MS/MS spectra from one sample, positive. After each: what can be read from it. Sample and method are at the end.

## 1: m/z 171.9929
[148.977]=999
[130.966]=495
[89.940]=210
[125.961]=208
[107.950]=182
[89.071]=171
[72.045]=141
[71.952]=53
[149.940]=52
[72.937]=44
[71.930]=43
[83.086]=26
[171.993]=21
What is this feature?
Likely inorganic or metal-containing ion. Confidence 0.80. RT = 158 s

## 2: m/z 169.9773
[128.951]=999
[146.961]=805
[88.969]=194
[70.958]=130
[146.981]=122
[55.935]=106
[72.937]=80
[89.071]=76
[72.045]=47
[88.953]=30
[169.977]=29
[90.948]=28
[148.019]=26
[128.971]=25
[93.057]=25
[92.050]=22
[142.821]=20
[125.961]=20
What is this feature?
Likely inorganic or metal-containing ion. Confidence 0.80. RT = 171 s

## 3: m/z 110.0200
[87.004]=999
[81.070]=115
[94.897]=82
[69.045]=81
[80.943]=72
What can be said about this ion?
Probably not a sample metabolite as such: magnesium adduct ion, MgC2H4N3O+. This scan alone may not settle the call. Confidence 0.90. RT = 191 s

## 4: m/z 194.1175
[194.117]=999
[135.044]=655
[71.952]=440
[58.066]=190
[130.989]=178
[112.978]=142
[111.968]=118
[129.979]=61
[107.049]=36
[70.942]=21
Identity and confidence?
C11H16NO2+; most likely C11H16NO2 as [M]+. No structure assigned. RT = 189 s

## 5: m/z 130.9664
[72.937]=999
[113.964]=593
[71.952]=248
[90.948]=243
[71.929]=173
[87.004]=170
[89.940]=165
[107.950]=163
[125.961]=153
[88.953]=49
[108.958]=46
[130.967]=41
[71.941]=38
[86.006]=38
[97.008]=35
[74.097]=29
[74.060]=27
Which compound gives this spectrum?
Likely inorganic or metal-containing ion. Confidence 0.80. RT = 161 s

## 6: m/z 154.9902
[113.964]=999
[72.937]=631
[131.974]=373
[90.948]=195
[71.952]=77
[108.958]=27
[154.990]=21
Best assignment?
Likely inorganic or metal-containing ion. Confidence 0.80. RT = 187 s

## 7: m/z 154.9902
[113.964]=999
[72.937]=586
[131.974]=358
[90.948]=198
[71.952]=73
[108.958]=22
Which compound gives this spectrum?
Likely inorganic or metal-containing ion. Confidence 0.80. RT = 162 s

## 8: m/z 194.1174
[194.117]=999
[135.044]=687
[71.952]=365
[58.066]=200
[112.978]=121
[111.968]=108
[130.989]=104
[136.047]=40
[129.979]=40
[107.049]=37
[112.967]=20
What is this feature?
C11H16NO2+; most likely C11H16NO2 as [M]+. No structure assigned. Confidence 0.81. RT = 158 s.
Possible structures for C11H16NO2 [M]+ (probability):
(4-carboxyphenyl)methyl-trimethylazanium, C[N+](C)(C)Cc1ccc(C(=O)O)cc1: 0.48
(3-carboxyphenyl)methyl-trimethylazanium, C[N+](C)(C)Cc1cccc(C(=O)O)c1: 0.03
none of these: 0.49
Peak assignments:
194.117: C11H16NO2+ precursor
135.044: C8H7O2+ (loss of C3H9N)
107.049: C7H7O+ (loss of C4H9NO)
58.066: C3H8N+

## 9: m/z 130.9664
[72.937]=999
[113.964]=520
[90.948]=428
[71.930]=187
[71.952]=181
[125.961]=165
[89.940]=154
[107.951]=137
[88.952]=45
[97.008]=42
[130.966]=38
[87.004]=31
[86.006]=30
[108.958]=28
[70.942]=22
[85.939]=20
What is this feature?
Likely inorganic or metal-containing ion. Confidence 0.80. RT = 137 s

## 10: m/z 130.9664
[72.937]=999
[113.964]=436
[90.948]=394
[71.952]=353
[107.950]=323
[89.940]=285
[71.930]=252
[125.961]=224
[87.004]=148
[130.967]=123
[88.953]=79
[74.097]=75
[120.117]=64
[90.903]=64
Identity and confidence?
Likely inorganic or metal-containing ion. Confidence 0.80. RT = 187 s

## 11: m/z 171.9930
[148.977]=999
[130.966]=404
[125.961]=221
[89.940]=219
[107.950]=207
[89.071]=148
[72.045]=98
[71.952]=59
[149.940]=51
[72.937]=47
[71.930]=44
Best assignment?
Likely inorganic or metal-containing ion. Confidence 0.80. RT = 135 s

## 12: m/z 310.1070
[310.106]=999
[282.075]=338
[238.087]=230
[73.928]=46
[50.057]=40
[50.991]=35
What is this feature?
C18H16NO4+; most likely C18H15NO4 as [M+H]+. No structure assigned. Confidence 0.90. RT = 163 s.
Possible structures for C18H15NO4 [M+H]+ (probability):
ethyl 4-(1,3-dioxo-4H-isoquinolin-2-yl)benzoate, CCOC(=O)c1ccc(N2C(=O)Cc3ccccc3C2=O)cc1: 0.48
ethyl 2-(4-hydroxyphenyl)-4-oxoquinoline-1-carboxylate, CCOC(=O)n1c(-c2ccc(O)cc2)cc(=O)c2ccccc21: 0.06
ethyl 2-(4-hydroxyphenyl)-4-oxo-1H-quinoline-6-carboxylate, CCOC(=O)c1ccc2[nH]c(-c3ccc(O)cc3)cc(=O)c2c1: 0.04
ethyl 2-(3-hydroxyphenyl)-4-oxo-1H-quinoline-6-carboxylate, CCOC(=O)c1ccc2[nH]c(-c3cccc(O)c3)cc(=O)c2c1: 0.03
none of these: 0.39
Peak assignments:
310.106: C18H16NO4+ precursor
282.075: C16H12NO4+ (loss of C2H4)
238.087: C15H12NO2+ (loss of C3H4O2)

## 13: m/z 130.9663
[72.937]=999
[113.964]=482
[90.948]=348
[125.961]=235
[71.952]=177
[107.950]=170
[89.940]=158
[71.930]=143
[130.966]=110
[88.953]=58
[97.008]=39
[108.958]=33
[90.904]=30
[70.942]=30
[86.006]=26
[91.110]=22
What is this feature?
Likely inorganic or metal-containing ion. Confidence 0.80. RT = 148 s

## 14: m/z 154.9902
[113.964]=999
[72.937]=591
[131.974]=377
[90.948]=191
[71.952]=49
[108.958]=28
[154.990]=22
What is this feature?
Likely inorganic or metal-containing ion. Confidence 0.80. RT = 138 s

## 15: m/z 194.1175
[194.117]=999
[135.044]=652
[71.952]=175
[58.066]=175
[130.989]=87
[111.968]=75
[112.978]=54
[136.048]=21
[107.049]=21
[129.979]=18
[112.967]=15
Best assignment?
C11H16NO2+; most likely C11H16NO2 as [M]+. No structure assigned. Confidence 0.81. RT = 138 s.
Possible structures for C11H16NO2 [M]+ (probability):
(4-carboxyphenyl)methyl-trimethylazanium, C[N+](C)(C)Cc1ccc(C(=O)O)cc1: 0.48
(3-carboxyphenyl)methyl-trimethylazanium, C[N+](C)(C)Cc1cccc(C(=O)O)c1: 0.03
none of these: 0.49
Peak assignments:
194.117: C11H16NO2+ precursor
135.044: C8H7O2+ (loss of C3H9N)
58.066: C3H8N+

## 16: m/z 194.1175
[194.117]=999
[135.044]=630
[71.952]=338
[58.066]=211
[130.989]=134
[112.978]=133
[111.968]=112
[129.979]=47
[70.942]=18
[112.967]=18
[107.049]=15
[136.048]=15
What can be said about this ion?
C11H16NO2+; most likely C11H16NO2 as [M]+. No structure assigned. Confidence 0.81. RT = 168 s.
Possible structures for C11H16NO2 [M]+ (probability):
(4-carboxyphenyl)methyl-trimethylazanium, C[N+](C)(C)Cc1ccc(C(=O)O)cc1: 0.48
(3-carboxyphenyl)methyl-trimethylazanium, C[N+](C)(C)Cc1cccc(C(=O)O)c1: 0.03
none of these: 0.49
Peak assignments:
194.117: C11H16NO2+ precursor
135.044: C8H7O2+ (loss of C3H9N)
58.066: C3H8N+

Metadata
Organism: Rattus
Acquired on: Q Exactive
Preparation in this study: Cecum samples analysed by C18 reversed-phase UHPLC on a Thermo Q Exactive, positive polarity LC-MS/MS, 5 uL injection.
Run details: material: standard mix; run type: standard; method: C18 reversed-phase UHPLC, Q Exactive, positive mode
Study: SEED - Rat Cecum
